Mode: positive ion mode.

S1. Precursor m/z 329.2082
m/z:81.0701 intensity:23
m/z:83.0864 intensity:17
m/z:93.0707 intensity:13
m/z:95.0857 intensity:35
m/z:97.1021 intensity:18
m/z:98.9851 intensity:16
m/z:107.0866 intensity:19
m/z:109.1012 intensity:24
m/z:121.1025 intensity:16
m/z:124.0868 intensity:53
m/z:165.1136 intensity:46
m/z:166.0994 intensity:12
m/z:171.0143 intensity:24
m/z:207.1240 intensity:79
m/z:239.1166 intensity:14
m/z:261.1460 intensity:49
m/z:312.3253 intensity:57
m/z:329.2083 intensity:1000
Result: Ion formula C19H30NaO3+; adduct and structure open. Another ion of the same compound would help confirm this. Retention 5.4 min.
Annotated peaks: 81.0701: C6H9+; 83.0864: C6H11+; 93.0707: C7H9+; 95.0857: C7H11+; 97.1021: C7H13+; 109.1012: C8H13+; 166.0994: C10H14O2+•; 261.1460: C14H22NaO3+; 329.2083: C19H30NaO3+ precursor

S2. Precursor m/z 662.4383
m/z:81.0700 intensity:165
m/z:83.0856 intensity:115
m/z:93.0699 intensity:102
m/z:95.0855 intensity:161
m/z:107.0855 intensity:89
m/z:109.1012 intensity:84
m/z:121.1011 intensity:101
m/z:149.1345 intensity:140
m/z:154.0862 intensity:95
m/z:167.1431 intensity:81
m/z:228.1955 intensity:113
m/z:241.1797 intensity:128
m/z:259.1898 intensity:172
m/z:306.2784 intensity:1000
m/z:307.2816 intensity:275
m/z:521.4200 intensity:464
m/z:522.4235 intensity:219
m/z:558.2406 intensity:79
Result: Best ion formula, uncertain: C34H65NO9P+. Retention 5.4 min.
Annotated peaks: 81.0700: C6H9+; 83.0856: C6H11+; 93.0699: C7H9+; 95.0855: C7H11+; 107.0855: C8H11+; 109.1012: C8H13+; 154.0862: C8H12NO2+; 167.1431: C11H19O+; 228.1955: C13H26NO2+; 241.1797: C14H25O3+; 259.1898: C14H27O4+; 306.2784: C20H36NO+; 521.4200: C32H57O5+

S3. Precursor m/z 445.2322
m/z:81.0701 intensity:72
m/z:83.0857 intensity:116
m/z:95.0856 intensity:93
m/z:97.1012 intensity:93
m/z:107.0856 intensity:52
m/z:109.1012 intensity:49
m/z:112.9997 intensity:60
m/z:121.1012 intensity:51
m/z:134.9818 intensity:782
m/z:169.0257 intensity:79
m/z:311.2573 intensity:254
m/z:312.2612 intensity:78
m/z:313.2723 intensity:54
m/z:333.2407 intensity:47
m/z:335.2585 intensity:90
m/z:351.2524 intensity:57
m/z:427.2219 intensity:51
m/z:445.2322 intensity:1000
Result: Likely formula C20H39O7P ([M+Na]+, ion C20H39NaO7P+). Retention 5.4 min.
Chance of each structure for C20H39O7P [M+Na]+: CCCCCCC=CCCCCCCCC(=O)OCC(O)COP(=O)(O)OC (in silico), p=0.12; not listed, p=0.88
Annotated peaks: 81.0701: C6H9+; 83.0857: C6H11+; 95.0856: C7H11+; 97.1012: C7H13+; 107.0856: C8H11+; 109.1012: C8H13+; 134.9818: CH5NaO4P+; 313.2723: C19H37O3+; 333.2407: C19H34NaO3+; 351.2524: C19H36NaO4+; 427.2219: C20H37NaO6P+; 445.2322: C20H39NaO7P+ precursor

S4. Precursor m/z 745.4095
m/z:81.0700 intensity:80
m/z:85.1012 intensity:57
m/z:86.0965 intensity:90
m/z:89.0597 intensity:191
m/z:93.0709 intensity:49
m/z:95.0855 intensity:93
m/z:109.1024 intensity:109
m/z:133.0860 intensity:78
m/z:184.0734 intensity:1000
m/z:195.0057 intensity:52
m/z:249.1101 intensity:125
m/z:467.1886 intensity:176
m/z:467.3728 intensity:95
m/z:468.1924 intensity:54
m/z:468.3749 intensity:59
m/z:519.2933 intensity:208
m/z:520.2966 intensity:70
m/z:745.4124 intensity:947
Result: Low-mass fragments fit 95.0855 C7H11+, 89.0597 C4H9O2+, 86.0965 C5H12N+, 85.1012 C6H13+, 81.0700 C6H9+. Possible markers: 89.0597 (polyethylene glycol unit). Retention 5.4 min.

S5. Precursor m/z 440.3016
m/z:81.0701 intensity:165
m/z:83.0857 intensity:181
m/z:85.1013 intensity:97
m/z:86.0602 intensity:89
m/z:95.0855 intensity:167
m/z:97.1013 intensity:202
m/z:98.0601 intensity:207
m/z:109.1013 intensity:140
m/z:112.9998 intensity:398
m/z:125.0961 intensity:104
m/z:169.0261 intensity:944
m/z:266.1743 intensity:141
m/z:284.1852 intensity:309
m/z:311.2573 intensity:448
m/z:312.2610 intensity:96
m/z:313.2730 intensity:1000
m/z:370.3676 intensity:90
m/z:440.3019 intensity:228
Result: Low-mass fragments fit 109.1013 C8H13+, 97.1013 C7H13+, 95.0855 C7H11+, 86.0602 C4H8NO+, 85.1013 C6H13+, 83.0857 C6H11+, 81.0701 C6H9+. Retention 5.4 min.

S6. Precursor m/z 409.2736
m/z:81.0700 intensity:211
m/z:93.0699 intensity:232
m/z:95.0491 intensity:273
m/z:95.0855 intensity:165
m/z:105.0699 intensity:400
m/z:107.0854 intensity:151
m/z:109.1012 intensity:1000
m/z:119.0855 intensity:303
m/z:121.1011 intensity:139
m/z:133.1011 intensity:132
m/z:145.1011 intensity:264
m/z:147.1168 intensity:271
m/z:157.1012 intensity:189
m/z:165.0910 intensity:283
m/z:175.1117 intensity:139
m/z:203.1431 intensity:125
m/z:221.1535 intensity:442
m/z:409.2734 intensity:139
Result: Likely formula C27H36O3 ([M+H]+, ion C27H37O3+). Retention 5.5 min.
Chance of each structure for C27H36O3 [M+H]+: Apo-10'-violaxanthal, CC(C=CC=O)=CC=CC=C(C)C=CC=C(C)C=CC12OC1(C)CC(O)CC2(C)C, p=0.23; CC(C=CC=O)=CC=CC=C(C)C=CC=C(C)C1C=C2C(C)(C)CC(O)CC2(C)O1 (in silico), p=0.05; CC(=O)CCCC(C)(C)C(=O)C=CC(C)=CC=CC(C)=CC=CC=C(C)C=CC=O, p=0.03; not listed, p=0.69
Annotated peaks: 81.0700: C6H9+; 93.0699: C7H9+; 95.0491: C6H7O+; 95.0855: C7H11+; 105.0699: C8H9+; 107.0854: C8H11+; 109.1012: C8H13+; 119.0855: C9H11+; 145.1011: C11H13+; 147.1168: C11H15+; 157.1012: C12H13+; 165.0910: C10H13O2+; 175.1117: C12H15O+; 203.1431: C14H19O+; 221.1535: C14H21O2+; 409.2734: C27H37O3+ precursor

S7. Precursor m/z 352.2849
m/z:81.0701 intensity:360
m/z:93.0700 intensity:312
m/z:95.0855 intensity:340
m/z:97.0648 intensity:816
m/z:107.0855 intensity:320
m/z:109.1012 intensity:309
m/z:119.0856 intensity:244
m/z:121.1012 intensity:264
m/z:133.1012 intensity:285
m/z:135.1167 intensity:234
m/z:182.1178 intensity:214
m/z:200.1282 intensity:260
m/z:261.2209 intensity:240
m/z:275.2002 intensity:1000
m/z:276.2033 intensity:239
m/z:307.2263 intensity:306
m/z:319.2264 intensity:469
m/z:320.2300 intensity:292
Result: Best ion formula, uncertain: C21H38NO3+. Retention 5.5 min.
Annotated peaks: 81.0701: C6H9+; 93.0700: C7H9+; 95.0855: C7H11+; 97.0648: C6H9O+; 107.0855: C8H11+; 109.1012: C8H13+; 119.0856: C9H11+; 135.1167: C10H15+; 182.1178: C10H16NO2+; 200.1282: C10H18NO3+; 261.2209: C18H29O+; 275.2002: C18H27O2+; 307.2263: C19H31O3+

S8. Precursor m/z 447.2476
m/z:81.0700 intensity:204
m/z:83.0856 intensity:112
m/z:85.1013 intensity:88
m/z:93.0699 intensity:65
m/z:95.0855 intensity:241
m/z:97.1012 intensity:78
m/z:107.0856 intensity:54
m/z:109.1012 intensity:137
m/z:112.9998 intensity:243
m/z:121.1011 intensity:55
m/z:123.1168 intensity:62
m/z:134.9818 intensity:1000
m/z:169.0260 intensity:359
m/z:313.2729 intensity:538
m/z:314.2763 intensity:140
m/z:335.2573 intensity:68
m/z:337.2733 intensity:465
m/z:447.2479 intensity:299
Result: [M+Na]+ of C20H41O7P; a weak lead is CCCCCCCCCCCCCCCC(=O)OCC(O)COP(=O)(O)OC or something close to it. Likely class: Glycerophospholipids. Retention 5.5 min.
Chance of each structure for C20H41O7P [M+Na]+: CCCCCCCCCCCCCCCC(=O)OCC(O)COP(=O)(O)OC, p=0.41; CCCCCCCCCCCCCCCC(=O)OC(CO)COP(=O)(O)OC (in silico), p=0.03; not listed, p=0.56
Annotated peaks: 81.0700: C6H9+; 83.0856: C6H11+; 85.1013: C6H13+; 93.0699: C7H9+; 95.0855: C7H11+; 97.1012: C7H13+; 107.0856: C8H11+; 109.1012: C8H13+; 123.1168: C9H15+; 134.9818: CH5NaO4P+; 313.2729: C19H37O3+; 335.2573: C19H36NaO3+; 337.2733: C19H38NaO3+; 447.2479: C20H41NaO7P+ precursor

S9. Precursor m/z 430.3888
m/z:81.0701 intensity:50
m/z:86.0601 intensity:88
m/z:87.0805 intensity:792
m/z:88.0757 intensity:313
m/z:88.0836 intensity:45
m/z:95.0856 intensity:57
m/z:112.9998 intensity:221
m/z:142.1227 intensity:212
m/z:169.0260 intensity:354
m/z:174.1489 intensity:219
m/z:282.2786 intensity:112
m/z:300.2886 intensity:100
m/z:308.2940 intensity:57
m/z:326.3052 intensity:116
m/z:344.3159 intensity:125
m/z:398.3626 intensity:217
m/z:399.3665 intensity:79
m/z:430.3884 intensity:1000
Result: Best ion formula, uncertain: C25H52NO4+. Retention 5.5 min.
Annotated peaks: 81.0701: C6H9+; 86.0601: C4H8NO+; 87.0805: C5H11O+; 88.0757: C4H10NO+; 95.0856: C7H11+; 142.1227: C8H16NO+; 174.1489: C9H20NO2+; 282.2786: C18H36NO+; 300.2886: C18H38NO2+; 326.3052: C20H40NO2+; 344.3159: C20H42NO3+; 398.3626: C24H48NO3+; 430.3884: C25H52NO4+ precursor

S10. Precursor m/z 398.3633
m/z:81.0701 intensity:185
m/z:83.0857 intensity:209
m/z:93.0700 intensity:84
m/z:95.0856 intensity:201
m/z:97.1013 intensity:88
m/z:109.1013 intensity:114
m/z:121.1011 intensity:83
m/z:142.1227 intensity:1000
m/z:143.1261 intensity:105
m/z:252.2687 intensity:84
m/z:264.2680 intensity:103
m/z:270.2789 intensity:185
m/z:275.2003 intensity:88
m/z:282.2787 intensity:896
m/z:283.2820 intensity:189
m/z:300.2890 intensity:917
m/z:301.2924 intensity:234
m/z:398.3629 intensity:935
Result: Best ion formula, uncertain: C24H48NO3+. Retention 5.5 min.
Annotated peaks: 81.0701: C6H9+; 83.0857: C6H11+; 93.0700: C7H9+; 95.0856: C7H11+; 97.1013: C7H13+; 109.1013: C8H13+; 142.1227: C8H16NO+; 252.2687: C17H34N+; 264.2680: C18H34N+; 270.2789: C17H36NO+; 282.2787: C18H36NO+; 300.2890: C18H38NO2+; 398.3629: C24H48NO3+ precursor

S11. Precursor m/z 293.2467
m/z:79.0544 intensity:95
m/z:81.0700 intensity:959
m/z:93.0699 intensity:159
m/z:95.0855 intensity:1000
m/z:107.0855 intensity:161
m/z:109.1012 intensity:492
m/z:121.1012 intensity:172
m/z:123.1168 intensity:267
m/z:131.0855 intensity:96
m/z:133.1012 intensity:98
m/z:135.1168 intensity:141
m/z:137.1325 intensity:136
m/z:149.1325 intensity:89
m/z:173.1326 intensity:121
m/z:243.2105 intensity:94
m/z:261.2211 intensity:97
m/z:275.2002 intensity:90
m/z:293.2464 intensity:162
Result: Tentatively the lipid FA 18:3 methyl ester (C19H32O2, [M+H]+). Retention 5.5 min.
Annotated peaks: 79.0544: C6H7+; 81.0700: C6H9+; 93.0699: C7H9+; 95.0855: C7H11+; 107.0855: C8H11+; 109.1012: C8H13+; 123.1168: C9H15+; 131.0855: C10H11+; 135.1168: C10H15+; 137.1325: C10H17+; 149.1325: C11H17+; 243.2105: C18H27+; 261.2211: C18H29O+; 293.2464: C19H33O2+ precursor

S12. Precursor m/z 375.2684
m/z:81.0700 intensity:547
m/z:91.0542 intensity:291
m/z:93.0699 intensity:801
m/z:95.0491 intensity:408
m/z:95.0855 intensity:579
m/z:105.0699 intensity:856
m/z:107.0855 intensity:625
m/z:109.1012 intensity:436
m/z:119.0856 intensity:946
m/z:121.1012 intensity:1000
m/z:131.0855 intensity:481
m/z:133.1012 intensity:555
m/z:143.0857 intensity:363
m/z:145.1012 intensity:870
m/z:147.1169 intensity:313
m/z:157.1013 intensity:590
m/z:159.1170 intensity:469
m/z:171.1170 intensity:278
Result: Best ion formula, uncertain: C27H35O+. Retention 5.5 min.
Chance of each structure: 3-hydroxy-10'-apo-alpha-carotenal, CC(C=CC=O)=CC=CC=C(C)C=CC=C(C)C=CC1C(C)=CC(O)CC1(C)C as [M+H-H2O]+, p=0.13; CC(C=CC=O)=CC=CC=C(C)C=CC=C(C)C=CC1C(C)=CC=CC1(C)C as [M+H]+ (in silico), p=0.09; not listed, p=0.78
Annotated peaks: 81.0700: C6H9+; 91.0542: C7H7+; 93.0699: C7H9+; 95.0491: C6H7O+; 95.0855: C7H11+; 105.0699: C8H9+; 107.0855: C8H11+; 109.1012: C8H13+; 119.0856: C9H11+; 131.0855: C10H11+; 143.0857: C11H11+; 145.1012: C11H13+; 147.1169: C11H15+; 157.1013: C12H13+; 159.1170: C12H15+; 171.1170: C13H15+

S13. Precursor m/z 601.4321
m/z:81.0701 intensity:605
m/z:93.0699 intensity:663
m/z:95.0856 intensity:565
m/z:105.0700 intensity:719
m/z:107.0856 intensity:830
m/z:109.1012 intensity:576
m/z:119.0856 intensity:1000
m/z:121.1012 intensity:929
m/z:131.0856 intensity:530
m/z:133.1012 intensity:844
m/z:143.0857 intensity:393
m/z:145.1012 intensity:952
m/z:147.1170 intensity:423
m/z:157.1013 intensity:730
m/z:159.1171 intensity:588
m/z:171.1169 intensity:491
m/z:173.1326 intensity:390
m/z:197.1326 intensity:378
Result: Low-mass fragments fit 173.1326 C13H17+, 171.1169 C13H15+, 159.1171 C12H15+, 157.1013 C12H13+, 147.1170 C11H15+, 145.1012 C11H13+, 143.0857 C11H11+, 131.0856 C10H11+, 119.0856 C9H11+, 109.1012 C8H13+, 107.0856 C8H11+, 105.0700 C8H9+, 95.0856 C7H11+, 93.0699 C7H9+, 81.0701 C6H9+. Formula candidates: C33H61O9+ 0.48. Retention 5.5 min.

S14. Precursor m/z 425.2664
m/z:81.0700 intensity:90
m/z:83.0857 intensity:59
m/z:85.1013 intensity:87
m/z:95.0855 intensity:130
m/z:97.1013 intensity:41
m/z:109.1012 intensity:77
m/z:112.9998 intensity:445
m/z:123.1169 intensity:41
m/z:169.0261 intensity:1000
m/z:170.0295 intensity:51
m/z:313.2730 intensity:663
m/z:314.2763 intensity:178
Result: [M+H]+ of C20H41O7P; a weak lead is CCCCCCCCCCCCCCCC(=O)OCC(O)COP(=O)(O)OC or something close to it. Likely class: Glycerophospholipids. Retention 5.5 min.
Chance of each structure for C20H41O7P [M+H]+: CCCCCCCCCCCCCCCC(=O)OCC(O)COP(=O)(O)OC, p=0.62; CCCCCCCCCCCCCCCC(=O)OC(CO)COP(=O)(O)OC (in silico), p=0.05; not listed, p=0.33
Annotated peaks: 81.0700: C6H9+; 83.0857: C6H11+; 85.1013: C6H13+; 95.0855: C7H11+; 97.1013: C7H13+; 109.1012: C8H13+; 112.9998: CH6O4P+; 123.1169: C9H15+; 169.0261: C4H10O5P+; 313.2730: C19H37O3+

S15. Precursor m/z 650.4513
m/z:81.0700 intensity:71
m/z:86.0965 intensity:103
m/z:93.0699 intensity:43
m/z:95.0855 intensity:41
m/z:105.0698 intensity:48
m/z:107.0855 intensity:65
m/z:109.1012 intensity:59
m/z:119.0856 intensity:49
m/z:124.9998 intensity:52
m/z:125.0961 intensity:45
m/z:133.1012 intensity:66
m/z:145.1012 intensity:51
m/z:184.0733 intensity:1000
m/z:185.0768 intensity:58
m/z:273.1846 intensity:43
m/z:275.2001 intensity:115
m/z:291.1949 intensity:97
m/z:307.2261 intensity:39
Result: Low-mass fragments fit 145.1012 C11H13+, 109.1012 C8H13+, 107.0855 C8H11+, 86.0965 C5H12N+, 81.0700 C6H9+. Retention 5.5 min.

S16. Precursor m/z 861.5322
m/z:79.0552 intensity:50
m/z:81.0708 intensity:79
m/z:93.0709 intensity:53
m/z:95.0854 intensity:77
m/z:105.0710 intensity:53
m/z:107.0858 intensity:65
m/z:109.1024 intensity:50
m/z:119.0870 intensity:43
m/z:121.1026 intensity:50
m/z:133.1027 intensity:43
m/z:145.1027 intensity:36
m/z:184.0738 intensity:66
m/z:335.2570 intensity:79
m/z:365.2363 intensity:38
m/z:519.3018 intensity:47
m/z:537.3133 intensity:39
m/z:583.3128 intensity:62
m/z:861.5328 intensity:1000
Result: Low-mass fragments fit 107.0858 C8H11+, 95.0854 C7H11+, 93.0709 C7H9+, 81.0708 C6H9+. Retention 5.6 min.

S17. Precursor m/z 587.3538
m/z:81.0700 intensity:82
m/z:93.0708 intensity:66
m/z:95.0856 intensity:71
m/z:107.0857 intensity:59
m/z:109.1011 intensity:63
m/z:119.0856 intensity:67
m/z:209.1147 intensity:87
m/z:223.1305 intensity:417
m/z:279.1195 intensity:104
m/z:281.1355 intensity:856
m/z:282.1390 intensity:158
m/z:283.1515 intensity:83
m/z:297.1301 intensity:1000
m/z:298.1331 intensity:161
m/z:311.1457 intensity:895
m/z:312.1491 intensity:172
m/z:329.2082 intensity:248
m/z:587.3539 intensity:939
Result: Best ion formula, uncertain: C32H52NaO8+. Another ion of the same compound would help confirm this. Retention 5.6 min.
Annotated peaks: 81.0700: C6H9+; 93.0708: C7H9+; 95.0856: C7H11+; 107.0857: C8H11+; 109.1011: C8H13+; 119.0856: C9H11+; 209.1147: C10H18NaO3+; 223.1305: C11H20NaO3+; 279.1195: C13H20NaO5+; 281.1355: C13H22NaO5+; 283.1515: C13H24NaO5+; 297.1301: C13H22NaO6+; 311.1457: C14H24NaO6+; 329.2082: C19H30NaO3+; 587.3539: C32H52NaO8+ precursor

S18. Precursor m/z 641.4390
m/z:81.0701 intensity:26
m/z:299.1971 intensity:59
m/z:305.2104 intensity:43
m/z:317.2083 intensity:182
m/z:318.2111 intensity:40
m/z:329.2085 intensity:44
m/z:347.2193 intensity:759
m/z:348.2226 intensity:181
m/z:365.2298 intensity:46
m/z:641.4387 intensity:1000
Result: Likely formula C37H62O7 ([M+Na]+, ion C37H62NaO7+). Retention 5.6 min.
Annotated peaks: 299.1971: C18H28NaO2+; 317.2083: C18H30NaO3+; 329.2085: C19H30NaO3+; 347.2193: C19H32NaO4+; 365.2298: C19H34NaO5+; 641.4387: C37H62NaO7+ precursor

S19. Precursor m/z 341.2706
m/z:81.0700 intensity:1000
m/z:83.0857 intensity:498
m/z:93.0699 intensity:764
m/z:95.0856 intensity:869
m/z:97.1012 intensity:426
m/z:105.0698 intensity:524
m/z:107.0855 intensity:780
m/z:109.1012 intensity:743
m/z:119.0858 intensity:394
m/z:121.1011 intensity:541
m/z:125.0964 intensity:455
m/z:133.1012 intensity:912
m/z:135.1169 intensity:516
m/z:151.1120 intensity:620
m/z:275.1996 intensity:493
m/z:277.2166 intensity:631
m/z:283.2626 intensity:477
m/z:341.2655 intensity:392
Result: Likely formula C20H36O4 ([M+H]+, ion C20H37O4+). Retention 5.6 min.
Annotated peaks: 81.0700: C6H9+; 83.0857: C6H11+; 93.0699: C7H9+; 95.0856: C7H11+; 97.1012: C7H13+; 105.0698: C8H9+; 107.0855: C8H11+; 109.1012: C8H13+; 119.0858: C9H11+; 125.0964: C8H13O+; 135.1169: C10H15+; 151.1120: C10H15O+; 275.1996: C18H27O2+; 277.2166: C18H29O2+; 283.2626: C18H35O2+; 341.2655: C20H37O4+ precursor

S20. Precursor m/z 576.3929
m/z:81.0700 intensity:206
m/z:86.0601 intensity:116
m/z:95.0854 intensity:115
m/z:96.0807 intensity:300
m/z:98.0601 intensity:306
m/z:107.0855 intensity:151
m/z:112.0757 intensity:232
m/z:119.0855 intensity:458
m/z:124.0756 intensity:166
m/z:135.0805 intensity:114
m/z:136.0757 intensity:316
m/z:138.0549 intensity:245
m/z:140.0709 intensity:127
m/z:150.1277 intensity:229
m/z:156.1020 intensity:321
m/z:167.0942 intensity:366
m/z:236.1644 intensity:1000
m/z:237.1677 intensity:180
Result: Low-mass fragments fit 150.1277 C10H16N+, 140.0709 C7H10NO2+, 119.0855 C9H11+, 107.0855 C8H11+, 96.0807 C6H10N+, 95.0854 C7H11+, 86.0601 C4H8NO+, 81.0700 C6H9+. Formula candidates: C30H58NO7S+ 0.12. Retention 5.6 min.

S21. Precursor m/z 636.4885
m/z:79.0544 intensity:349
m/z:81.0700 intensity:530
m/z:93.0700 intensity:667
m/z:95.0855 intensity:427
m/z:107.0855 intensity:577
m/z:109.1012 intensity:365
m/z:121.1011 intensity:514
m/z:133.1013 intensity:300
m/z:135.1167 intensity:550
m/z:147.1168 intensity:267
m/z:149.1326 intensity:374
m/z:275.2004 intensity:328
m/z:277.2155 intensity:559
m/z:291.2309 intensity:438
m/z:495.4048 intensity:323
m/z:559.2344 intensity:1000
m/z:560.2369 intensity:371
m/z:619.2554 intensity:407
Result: Best ion formula, uncertain: C37H66NO7+. Retention 5.6 min.
Annotated peaks: 79.0544: C6H7+; 81.0700: C6H9+; 93.0700: C7H9+; 95.0855: C7H11+; 107.0855: C8H11+; 109.1012: C8H13+; 135.1167: C10H15+; 147.1168: C11H15+; 149.1326: C11H17+; 275.2004: C18H27O2+; 277.2155: C18H29O2+; 291.2309: C19H31O2+; 495.4048: C30H55O5+

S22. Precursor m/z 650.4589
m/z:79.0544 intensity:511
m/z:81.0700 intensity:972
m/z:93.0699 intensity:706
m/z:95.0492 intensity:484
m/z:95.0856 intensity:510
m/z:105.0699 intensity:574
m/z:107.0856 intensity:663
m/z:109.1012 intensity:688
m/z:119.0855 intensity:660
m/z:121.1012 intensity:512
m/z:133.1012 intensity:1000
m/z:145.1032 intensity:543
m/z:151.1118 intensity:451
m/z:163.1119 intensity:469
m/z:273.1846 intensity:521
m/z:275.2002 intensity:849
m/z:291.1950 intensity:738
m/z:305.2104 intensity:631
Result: Best ion formula, uncertain: C37H64NO8+. Retention 5.7 min.
Annotated peaks: 79.0544: C6H7+; 81.0700: C6H9+; 93.0699: C7H9+; 95.0492: C6H7O+; 95.0856: C7H11+; 105.0699: C8H9+; 107.0856: C8H11+; 109.1012: C8H13+; 119.0855: C9H11+; 151.1118: C10H15O+; 163.1119: C11H15O+; 273.1846: C18H25O2+; 275.2002: C18H27O2+; 291.1950: C18H27O3+; 305.2104: C19H29O3+

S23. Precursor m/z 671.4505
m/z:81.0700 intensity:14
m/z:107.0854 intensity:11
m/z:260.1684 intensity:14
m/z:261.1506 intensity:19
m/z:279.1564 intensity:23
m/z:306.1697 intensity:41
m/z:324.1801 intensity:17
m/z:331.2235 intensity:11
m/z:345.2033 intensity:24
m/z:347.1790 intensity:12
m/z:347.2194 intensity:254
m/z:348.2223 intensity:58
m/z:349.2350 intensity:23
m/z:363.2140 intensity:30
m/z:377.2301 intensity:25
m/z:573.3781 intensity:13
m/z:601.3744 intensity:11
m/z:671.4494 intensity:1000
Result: Low-mass fragments fit 81.0700 C6H9+. Formula candidates: C32H69N2O8P2+ 0.08. Retention 5.7 min.

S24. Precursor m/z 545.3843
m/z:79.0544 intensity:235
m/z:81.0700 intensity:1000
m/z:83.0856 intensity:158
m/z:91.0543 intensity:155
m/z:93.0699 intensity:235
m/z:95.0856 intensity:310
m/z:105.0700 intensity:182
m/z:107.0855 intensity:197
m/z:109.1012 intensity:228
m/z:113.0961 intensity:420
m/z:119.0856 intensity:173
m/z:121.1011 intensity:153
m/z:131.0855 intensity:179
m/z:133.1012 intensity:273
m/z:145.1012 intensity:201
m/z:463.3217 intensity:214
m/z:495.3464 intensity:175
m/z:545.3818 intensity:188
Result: Best ion formula, uncertain: C31H54NaO6+. Another ion of the same compound would help confirm this. Retention 5.7 min.
Annotated peaks: 79.0544: C6H7+; 81.0700: C6H9+; 83.0856: C6H11+; 91.0543: C7H7+; 93.0699: C7H9+; 95.0856: C7H11+; 105.0700: C8H9+; 107.0855: C8H11+; 109.1012: C8H13+; 113.0961: C7H13O+; 119.0856: C9H11+; 131.0855: C10H11+; 145.1012: C11H13+; 545.3818: C31H54NaO6+ precursor

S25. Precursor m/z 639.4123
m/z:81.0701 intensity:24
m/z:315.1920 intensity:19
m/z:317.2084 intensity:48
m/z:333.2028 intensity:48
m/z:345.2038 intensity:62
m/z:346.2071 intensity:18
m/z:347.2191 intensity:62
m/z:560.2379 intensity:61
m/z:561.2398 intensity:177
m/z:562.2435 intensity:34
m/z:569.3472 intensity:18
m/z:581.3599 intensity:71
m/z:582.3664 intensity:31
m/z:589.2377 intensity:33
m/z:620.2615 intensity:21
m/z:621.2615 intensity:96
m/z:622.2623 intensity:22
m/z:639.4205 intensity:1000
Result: Low-mass fragments fit 81.0701 C6H9+. Retention 5.7 min.

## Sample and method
Species: Zea mays with Bacillus subtilis
Acquired on: Q-Exactive
Preparation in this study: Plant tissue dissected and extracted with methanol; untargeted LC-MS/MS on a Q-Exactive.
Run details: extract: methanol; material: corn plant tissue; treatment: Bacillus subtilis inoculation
Study: Corn-Bacillus Interaction V
